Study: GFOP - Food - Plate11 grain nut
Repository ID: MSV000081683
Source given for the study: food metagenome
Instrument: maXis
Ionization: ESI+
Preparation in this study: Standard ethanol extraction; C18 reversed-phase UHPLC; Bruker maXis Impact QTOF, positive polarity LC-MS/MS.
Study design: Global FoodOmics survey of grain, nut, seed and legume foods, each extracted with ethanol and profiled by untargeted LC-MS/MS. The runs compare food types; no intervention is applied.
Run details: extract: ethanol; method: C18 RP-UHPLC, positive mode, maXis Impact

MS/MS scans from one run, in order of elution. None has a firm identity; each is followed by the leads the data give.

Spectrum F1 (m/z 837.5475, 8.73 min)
146.981/0.08, 265.255/0.05,
575.503/0.07 (C37H67O4+), 577.520/1.00 (C37H69O4+),
578.522/0.48, 579.524/0.12,
651.531/0.07 (C36H76O7P+), 775.517/0.07,
834.600/0.14, 835.600/0.08
Which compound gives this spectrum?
Probably PI 34:1, C43H81O13P, as [M+H]+. Another ion of the same compound would help confirm this. Confidence 0.79.

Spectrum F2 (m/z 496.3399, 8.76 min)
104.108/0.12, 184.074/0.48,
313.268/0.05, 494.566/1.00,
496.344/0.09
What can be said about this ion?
The ion is C24H51NO7P+. Some main peaks are unassigned, so the spectrum may be mixed.

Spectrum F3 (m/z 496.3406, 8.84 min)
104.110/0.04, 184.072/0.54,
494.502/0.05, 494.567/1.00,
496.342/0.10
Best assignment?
The ion is C24H51NO7P+.
